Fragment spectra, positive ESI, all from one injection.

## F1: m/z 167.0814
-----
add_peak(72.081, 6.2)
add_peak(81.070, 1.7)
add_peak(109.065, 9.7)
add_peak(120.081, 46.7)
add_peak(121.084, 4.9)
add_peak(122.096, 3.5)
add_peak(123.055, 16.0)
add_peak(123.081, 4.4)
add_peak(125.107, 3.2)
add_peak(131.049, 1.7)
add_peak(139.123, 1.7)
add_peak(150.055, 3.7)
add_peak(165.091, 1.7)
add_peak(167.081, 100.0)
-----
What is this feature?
The ion is C8H11N2O2+. The spectrum may be mixed. RT = 15.1 min CE 30.

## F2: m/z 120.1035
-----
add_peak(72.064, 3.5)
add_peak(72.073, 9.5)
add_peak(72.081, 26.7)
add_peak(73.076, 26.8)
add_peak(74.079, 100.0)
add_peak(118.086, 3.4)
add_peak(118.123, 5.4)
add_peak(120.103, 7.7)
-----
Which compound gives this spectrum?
Small ions: 72.081 C4H10N+. The spectrum may be mixed. RT = 15.1 min CE 30.

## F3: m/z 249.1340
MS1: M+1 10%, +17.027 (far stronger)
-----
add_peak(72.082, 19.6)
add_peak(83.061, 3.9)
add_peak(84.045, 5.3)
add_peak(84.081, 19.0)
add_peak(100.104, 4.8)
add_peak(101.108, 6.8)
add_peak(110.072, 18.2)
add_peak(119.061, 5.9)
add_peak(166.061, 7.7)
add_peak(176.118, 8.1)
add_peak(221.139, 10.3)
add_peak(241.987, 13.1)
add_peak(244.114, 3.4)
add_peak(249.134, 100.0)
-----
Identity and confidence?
[M+H]+ of C12H16N4O2; a weak lead is Histidylproline diketopiperazine, O=C1NC(Cc2cnc[nH]2)C(=O)N2CCCCC12 or something close to it. Estimated probability 0.50. RT = 15.1 min CE 30.
Candidates for C12H16N4O2 [M+H]+, with the chance of each: Histidylproline diketopiperazine, O=C1NC(Cc2cnc[nH]2)C(=O)N2CCCCC12 (41%) | something else (59%)

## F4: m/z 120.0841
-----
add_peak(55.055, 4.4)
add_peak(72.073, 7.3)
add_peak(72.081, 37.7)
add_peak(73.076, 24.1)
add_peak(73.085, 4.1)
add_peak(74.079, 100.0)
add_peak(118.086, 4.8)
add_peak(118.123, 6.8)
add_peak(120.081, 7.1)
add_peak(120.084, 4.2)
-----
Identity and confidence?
Neutral losses: CH2O2 to 74.079, CH4S to 72.081. Small ions: 72.081 C4H10N+. The spectrum may be mixed. RT = 15.1 min CE 30.

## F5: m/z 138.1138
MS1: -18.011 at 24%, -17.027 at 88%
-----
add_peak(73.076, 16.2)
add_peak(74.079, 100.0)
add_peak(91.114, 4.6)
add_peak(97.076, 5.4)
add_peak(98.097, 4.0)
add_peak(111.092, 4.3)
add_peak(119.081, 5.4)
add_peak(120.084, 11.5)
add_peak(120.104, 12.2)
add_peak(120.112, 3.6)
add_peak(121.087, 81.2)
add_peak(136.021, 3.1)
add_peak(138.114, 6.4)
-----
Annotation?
Neutral losses: NH3 to 121.087, H2O to 120.104. Small ions: 97.076 C5H9N2+, 73.076 C3H9N2+. RT = 15.1 min CE 30.

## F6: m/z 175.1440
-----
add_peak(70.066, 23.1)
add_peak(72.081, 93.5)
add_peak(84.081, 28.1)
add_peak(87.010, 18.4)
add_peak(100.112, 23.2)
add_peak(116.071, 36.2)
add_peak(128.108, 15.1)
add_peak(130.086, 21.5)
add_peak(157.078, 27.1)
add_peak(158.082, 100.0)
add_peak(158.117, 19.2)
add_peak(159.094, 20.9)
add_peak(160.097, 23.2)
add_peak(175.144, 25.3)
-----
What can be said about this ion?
Likely formula C8H18N2O2 ([M+H]+, ion C8H19N2O2+). Estimated probability 0.88. The spectrum may be mixed. RT = 15.1 min CE 30.

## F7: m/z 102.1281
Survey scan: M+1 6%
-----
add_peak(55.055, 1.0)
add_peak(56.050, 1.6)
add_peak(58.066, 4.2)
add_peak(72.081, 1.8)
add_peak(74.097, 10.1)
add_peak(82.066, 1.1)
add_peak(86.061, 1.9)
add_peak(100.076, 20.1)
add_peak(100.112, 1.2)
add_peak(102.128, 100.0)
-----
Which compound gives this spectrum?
Ion formula probably C6H16N+. This spectrum alone may not be enough to confirm it. RT = 15.1 min CE 30.

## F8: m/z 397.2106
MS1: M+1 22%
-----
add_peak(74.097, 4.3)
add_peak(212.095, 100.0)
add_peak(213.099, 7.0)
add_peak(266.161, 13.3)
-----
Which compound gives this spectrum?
No annotation. RT = 15.1 min CE 30.

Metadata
Organism: Mus musculus gut microbiota
Instrument: Thermo Q Exactive Orbitrap
Method: HILIC positive mode
Dose: 4 g/L
Treatment: 13C-inulin
Material: culture medium of fecal microbiota
Time: 24 h
This injection: chromatography: HILIC; SeQuant ZIC-HILIC (150 x 2.1mm, 5um)
Study: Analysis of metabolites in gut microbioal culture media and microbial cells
